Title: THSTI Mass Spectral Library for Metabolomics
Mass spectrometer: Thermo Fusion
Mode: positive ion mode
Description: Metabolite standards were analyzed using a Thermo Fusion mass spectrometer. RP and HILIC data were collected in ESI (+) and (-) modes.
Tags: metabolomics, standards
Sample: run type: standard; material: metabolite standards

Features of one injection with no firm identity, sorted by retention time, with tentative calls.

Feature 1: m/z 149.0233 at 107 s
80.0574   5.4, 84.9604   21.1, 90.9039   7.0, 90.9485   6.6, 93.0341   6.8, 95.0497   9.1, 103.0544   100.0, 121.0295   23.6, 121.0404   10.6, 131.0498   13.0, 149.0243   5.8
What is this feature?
Ion formula probably C8H5O3+. May be an in-source fragment. Some main peaks are unassigned, so the spectrum may be mixed.

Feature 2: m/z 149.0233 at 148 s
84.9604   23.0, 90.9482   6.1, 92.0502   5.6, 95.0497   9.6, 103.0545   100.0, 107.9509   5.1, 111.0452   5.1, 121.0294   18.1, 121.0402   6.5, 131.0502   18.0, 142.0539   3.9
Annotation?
Ion formula probably C8H5O3+. May be an in-source fragment. Some main peaks are unassigned, so the spectrum may be mixed.

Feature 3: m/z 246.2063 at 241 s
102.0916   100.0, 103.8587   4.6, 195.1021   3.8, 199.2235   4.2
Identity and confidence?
Ion C13H28NO3+, likely [M+H]+ of C13H27NO3; structure open.

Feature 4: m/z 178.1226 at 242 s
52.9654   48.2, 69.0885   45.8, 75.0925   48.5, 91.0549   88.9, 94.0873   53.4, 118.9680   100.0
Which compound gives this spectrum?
Ion formula C11H16NO+; adduct and structure open. This scan alone may not settle the call. Some main peaks are unassigned, so the spectrum may be mixed.

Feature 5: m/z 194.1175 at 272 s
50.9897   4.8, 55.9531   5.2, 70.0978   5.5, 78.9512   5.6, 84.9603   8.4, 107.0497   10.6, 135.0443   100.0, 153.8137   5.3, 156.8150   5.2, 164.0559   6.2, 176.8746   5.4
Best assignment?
Ion formula C11H16NO2+; adduct and structure open. This scan alone may not settle the call.

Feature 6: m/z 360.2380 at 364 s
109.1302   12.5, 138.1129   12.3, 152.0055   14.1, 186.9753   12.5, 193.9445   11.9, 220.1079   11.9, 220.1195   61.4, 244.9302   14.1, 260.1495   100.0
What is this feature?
Ion formula probably C18H34NO6+.

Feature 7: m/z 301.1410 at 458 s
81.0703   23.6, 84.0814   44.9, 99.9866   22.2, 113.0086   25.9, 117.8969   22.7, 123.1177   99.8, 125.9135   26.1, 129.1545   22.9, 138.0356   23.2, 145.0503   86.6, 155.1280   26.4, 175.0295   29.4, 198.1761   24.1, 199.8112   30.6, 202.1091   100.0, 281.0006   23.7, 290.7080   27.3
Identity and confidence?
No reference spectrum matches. No formula scored well. By mass alone: 145.0503 C6H9O4+, 84.0814 C5H10N+, 81.0703 C6H9+.

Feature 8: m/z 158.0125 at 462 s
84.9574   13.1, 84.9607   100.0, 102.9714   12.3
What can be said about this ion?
Likely inorganic or metal-containing ion.

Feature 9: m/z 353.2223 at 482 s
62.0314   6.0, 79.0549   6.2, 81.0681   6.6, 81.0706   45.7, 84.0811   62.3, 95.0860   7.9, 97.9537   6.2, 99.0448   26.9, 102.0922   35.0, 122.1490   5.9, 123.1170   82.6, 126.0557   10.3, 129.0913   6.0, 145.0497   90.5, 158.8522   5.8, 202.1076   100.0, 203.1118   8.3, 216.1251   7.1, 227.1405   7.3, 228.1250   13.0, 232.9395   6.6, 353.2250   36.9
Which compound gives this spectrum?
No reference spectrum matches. No formula scored well. By mass alone: 145.0497 C6H9O4+, 123.1170 C9H15+, 84.0811 C5H10N+.

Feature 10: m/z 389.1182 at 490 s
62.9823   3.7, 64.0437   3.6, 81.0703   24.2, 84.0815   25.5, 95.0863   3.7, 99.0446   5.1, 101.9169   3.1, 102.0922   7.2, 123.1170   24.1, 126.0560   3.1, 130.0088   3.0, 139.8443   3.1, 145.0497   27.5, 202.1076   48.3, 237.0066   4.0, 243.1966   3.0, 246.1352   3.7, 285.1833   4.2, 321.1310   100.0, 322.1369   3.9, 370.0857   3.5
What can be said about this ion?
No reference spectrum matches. No formula scored well. By mass alone: 145.0497 C6H9O4+, 123.1170 C9H15+, 81.0703 C6H9+.

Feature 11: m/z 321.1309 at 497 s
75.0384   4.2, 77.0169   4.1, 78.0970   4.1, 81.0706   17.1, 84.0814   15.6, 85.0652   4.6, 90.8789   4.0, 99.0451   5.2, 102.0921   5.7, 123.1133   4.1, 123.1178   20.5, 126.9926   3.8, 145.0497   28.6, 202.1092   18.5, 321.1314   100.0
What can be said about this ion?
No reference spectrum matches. No formula scored well. By mass alone: 145.0497 C6H9O4+, 85.0652 C5H9O+, 84.0814 C5H10N+.

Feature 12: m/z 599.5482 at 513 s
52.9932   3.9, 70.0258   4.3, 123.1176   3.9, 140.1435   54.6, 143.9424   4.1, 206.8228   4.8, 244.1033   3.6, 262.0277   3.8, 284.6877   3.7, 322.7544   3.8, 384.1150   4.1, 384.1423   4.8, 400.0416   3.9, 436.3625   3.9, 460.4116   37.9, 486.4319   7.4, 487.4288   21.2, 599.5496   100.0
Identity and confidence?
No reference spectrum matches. No formula scored well. By mass alone: 140.1435 C9H18N+, 123.1176 C9H15+.

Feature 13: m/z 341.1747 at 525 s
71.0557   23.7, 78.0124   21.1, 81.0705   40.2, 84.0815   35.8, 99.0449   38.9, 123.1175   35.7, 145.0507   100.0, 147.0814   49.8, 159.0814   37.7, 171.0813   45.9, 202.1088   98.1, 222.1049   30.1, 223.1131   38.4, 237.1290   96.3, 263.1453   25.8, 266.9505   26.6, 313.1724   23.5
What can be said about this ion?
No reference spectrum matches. No formula scored well. By mass alone: 123.1175 C9H15+, 81.0705 C6H9+.

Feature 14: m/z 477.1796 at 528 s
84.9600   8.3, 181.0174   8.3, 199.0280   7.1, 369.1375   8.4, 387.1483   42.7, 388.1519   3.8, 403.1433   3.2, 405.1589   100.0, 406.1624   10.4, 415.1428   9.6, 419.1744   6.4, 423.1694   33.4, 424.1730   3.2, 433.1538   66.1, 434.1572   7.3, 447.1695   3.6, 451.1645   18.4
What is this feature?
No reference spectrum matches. Ranked ion formulas (unconfirmed): C21H33O10S+ (score 0.47, explains 90%).

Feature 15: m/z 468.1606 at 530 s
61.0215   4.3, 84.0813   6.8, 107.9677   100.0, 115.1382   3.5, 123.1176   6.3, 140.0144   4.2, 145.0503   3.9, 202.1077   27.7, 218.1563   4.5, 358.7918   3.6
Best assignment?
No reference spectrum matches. No formula scored well. By mass alone: 123.1176 C9H15+, 84.0813 C5H10N+.

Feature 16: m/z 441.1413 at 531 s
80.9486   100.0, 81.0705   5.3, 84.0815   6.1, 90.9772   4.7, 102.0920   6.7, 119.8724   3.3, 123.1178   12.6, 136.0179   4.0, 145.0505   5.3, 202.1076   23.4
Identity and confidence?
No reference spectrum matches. No formula scored well. By mass alone: 102.0920 C5H12NO+, 84.0815 C5H10N+, 81.0705 C6H9+.
